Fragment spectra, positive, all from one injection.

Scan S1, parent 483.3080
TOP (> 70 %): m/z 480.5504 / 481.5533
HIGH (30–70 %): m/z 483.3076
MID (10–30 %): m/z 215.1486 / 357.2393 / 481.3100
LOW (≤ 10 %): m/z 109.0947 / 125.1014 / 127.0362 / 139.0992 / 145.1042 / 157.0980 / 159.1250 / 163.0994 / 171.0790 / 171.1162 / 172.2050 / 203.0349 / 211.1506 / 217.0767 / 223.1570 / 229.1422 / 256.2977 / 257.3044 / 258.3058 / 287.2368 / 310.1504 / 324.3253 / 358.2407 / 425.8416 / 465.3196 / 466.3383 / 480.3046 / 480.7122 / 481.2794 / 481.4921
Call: Best ion formula, uncertain: C28H44NaO5+. This scan alone may not settle the call. Much of the strong signal is not assigned to this ion. Elutes at 448 s.

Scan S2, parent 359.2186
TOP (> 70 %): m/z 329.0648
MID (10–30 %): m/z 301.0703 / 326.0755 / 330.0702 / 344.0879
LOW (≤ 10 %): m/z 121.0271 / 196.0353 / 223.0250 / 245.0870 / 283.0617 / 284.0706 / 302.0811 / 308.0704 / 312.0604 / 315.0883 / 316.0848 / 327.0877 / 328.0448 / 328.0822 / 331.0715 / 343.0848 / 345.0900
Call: Ion formula C20H32NaO4+; adduct and structure open. Another ion of the same compound would help confirm this. Much of the strong signal is not assigned to this ion. Elutes at 333 s.

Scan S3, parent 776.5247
TOP (> 70 %): m/z 776.5253 [precursor]
LOW (≤ 10 %): m/z 631.4130 / 758.5162 [C38H69N7NaO7+ loss of H2O] / 774.5143
Call: Tentatively Hypocrin NPDG C, CCCCCCCC(=O)NC(C)(C)C(=O)NCC(=O)NC(CC(C)C)C(=O)NC(C)(C)C(=O)NCC(=O)NC(C(=O)NC(CO)CC(C)C)C(C)CC or a related isomer (C38H71N7O8, [M+Na]+). Another ion of the same compound would help confirm this. Elutes at 360 s.

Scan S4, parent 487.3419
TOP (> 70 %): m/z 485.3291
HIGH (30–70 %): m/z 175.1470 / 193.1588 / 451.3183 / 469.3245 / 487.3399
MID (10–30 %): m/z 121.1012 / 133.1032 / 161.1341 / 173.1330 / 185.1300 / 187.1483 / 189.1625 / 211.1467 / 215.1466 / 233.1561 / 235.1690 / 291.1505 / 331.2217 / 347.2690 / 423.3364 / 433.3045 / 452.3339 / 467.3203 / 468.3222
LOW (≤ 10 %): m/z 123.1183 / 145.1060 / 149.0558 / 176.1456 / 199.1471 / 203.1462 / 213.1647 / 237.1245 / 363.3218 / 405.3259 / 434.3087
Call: Ion formula C30H47O5+; adduct and structure open. Elutes at 326 s.

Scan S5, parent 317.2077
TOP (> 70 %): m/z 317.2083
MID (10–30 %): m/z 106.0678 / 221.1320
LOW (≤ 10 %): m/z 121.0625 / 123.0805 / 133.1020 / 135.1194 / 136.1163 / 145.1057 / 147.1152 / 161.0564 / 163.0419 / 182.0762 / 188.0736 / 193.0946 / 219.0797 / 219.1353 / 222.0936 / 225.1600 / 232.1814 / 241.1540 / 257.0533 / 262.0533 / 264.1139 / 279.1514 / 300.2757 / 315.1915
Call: Best ion formula, uncertain: C18H30NaO3+. This scan alone may not settle the call. Elutes at 371 s.

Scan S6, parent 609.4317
TOP (> 70 %): m/z 211.1448 [C11H19N2O2+] / 324.2294 [C17H30N3O3+]
HIGH (30–70 %): m/z 183.1494 [C10H19N2O+] / 409.2838
MID (10–30 %): m/z 201.1604 [C10H21N2O2+] / 212.1478 / 325.2323
LOW (≤ 10 %): m/z 169.1337 / 184.1539 / 197.1291 [C10H17N2O2+] / 202.1648 / 310.2137 [C16H28N3O3+] / 311.2148 / 323.2443 / 326.2357 / 381.2882 / 395.2678 / 410.2864
Call: C31H57N6O6+; most likely C31H56N6O6 as [M+H]+. No structure assigned. Elutes at 363 s.
Chance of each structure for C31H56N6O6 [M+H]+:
  CCC(C)C(NC(=O)C1CCCN1)C(=O)NC(CC(C)C)C(=O)NC(C)(C)C(=O)N1CCCC1C(=O)NC(CO)C(C)C, p=0.13
  other, p=0.87

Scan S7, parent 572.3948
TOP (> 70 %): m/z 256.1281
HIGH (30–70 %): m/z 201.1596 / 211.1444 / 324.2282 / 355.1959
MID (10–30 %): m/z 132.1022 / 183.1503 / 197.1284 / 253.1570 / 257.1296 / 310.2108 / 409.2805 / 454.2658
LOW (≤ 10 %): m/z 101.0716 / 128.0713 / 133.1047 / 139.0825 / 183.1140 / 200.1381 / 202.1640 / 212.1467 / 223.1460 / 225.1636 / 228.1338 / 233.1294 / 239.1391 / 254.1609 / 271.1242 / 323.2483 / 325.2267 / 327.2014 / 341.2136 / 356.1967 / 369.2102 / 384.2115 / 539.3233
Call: By mass alone: 128.0713 C6H10NO2+, 101.0716 C4H9N2O+. Elutes at 348 s.

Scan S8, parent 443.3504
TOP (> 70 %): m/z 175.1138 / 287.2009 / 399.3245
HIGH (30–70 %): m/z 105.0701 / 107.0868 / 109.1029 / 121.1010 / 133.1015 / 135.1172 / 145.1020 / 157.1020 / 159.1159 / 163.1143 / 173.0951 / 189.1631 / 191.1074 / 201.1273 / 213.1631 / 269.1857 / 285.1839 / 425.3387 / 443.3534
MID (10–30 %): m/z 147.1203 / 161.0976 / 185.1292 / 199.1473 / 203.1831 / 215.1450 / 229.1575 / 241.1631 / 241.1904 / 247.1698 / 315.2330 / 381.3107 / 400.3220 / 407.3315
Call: Ion formula C29H47O3+; adduct and structure open. Elutes at 339 s.

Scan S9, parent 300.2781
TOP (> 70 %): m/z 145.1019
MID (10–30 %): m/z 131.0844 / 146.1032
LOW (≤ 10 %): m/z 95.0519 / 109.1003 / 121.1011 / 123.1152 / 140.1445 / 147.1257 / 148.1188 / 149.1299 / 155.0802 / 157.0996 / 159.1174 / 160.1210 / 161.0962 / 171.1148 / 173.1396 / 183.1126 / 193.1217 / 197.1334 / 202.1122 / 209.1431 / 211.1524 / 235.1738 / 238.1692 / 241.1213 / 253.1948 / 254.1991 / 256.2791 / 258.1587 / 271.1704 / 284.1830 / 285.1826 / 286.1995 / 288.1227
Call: Not annotated. Elutes at 305 s.

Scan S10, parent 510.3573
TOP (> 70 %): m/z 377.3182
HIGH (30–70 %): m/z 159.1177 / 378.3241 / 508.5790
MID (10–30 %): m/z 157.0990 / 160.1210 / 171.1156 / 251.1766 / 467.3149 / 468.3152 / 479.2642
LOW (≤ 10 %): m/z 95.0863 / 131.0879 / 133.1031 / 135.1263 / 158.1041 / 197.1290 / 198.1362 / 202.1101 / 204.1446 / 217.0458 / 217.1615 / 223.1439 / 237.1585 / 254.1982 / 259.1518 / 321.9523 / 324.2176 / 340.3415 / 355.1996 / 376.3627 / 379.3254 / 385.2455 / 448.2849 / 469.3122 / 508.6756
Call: Best ion formula, uncertain: C32H48NO4+. This scan alone may not settle the call. Elutes at 407 s.

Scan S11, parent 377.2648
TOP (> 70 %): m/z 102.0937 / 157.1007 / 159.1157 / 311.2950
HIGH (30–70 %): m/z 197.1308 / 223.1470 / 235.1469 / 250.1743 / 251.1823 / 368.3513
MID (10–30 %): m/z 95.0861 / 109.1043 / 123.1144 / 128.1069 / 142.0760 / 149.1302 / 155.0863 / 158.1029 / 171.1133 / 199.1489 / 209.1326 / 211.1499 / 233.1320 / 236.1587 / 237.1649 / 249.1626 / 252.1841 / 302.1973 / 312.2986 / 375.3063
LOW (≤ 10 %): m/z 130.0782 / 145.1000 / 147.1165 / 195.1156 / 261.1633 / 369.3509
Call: Ion formula C21H38NaO4+; adduct and structure open. Another ion of the same compound would help confirm this. Much of the strong signal is not assigned to this ion. Elutes at 417 s.

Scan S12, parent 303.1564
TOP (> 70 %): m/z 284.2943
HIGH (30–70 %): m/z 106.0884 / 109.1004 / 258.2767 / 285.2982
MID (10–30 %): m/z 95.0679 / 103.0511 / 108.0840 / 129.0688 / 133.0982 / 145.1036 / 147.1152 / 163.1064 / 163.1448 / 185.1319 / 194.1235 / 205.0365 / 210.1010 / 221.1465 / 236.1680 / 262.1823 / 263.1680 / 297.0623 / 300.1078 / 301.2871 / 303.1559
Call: Best ion formula, uncertain: C16H24NaO4+. Elutes at 329 s.

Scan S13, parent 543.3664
TOP (> 70 %): m/z 203.0714 [C12H11O3+]
HIGH (30–70 %): m/z 175.0757 [C11H11O2+] / 217.1226 [C14H17O2+] / 245.1173 [C15H17O3+]
MID (10–30 %): m/z 129.0714 / 171.1194 / 176.0808 / 189.1284 [C13H17O+] / 199.1118 [C14H15O+] / 204.0722 / 227.1057 / 263.1250
LOW (≤ 10 %): m/z 105.0701 [C8H9+] / 107.0880 / 109.1007 [C8H13+] / 131.0858 [C10H11+] / 133.1046 / 135.1161 / 143.0843 / 145.1033 / 149.0618 / 158.0699 / 159.0838 / 159.1159 / 161.0583 / 161.1277 / 173.1321 [C13H17+] / 183.1192 / 201.1264 / 203.1025 / 218.1307 / 219.1401 / 233.1579 / 246.1219 / 256.2619 / 285.3030
Call: Best ion formula, uncertain: C33H51O6+. Elutes at 472 s.

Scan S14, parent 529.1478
TOP (> 70 %): m/z 457.1284 [C27H21O7+ loss of C3H4O2] / 485.1228 [C28H21O8+ loss of C2H4O]
HIGH (30–70 %): m/z 413.1025 [C25H17O6+] / 458.1317 / 529.1539 [precursor]
MID (10–30 %): m/z 439.1209 [C27H19O6+ loss of C3H6O3] / 441.0980 [C26H17O7+ loss of C4H8O2] / 467.1046 / 486.1232
LOW (≤ 10 %): m/z 110.0750 / 185.1340 / 189.1304 / 195.0784 / 243.2249 / 368.2987 / 369.0956 / 377.3150 / 385.0818 / 387.1202 / 395.1082 / 397.1080 [C25H17O5+] / 399.0829 / 411.0815 / 412.0892 / 414.1073 / 423.0824 / 429.1203 [C22H21O9+] / 430.1328 / 439.0729 / 442.0996 / 457.0653 / 459.1272 / 468.1269 / 487.1179 / 526.4171 / 527.1108
Call: C30H25O9+; most likely C30H24O9 as [M+H]+. No structure assigned. This scan alone may not settle the call. Elutes at 415 s.
Chance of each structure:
  Chrysoaphin-sl-1, CC1OC(C)C2OC3=CC(=O)c4c(O)c5c6c7c8c9c(c(O)c1c2c9c3c47)C(=O)CC8(O)OC6C(C)OC5C as [M+H]+, p=0.19
  xanthoaphin, CC1OC(C)C2OC3(O)CC(=O)c4c(O)c5c6c7c8c9c(c(O)c1c2c9c3c47)C(=O)CC8(O)OC6C(C)OC5C as [M+H-H2O]+, p=0.09
  other, p=0.72

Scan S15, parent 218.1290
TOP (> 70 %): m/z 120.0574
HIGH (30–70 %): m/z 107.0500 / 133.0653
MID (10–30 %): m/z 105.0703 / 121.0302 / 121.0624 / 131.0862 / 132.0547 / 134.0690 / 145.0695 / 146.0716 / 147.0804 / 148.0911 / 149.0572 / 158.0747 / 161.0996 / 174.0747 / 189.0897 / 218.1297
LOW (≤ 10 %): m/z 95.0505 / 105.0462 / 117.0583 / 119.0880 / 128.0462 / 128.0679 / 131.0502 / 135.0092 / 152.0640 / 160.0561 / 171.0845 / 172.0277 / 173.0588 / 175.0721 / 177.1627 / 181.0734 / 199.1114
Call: By mass alone: 131.0862 C10H11+, 107.0500 C7H7O+, 105.0703 C8H9+. Formula candidates: C12H16N3O+ (score 0.27, explains 53%). Elutes at 319 s.

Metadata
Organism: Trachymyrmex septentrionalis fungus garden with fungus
Instrument: maXis
Run details: extract: dichloromethane-methanol 2:1; strain: JKS1884; method: C18 reverse phase, ESI positive, maXis Q-TOF; material: fungus garden
Project: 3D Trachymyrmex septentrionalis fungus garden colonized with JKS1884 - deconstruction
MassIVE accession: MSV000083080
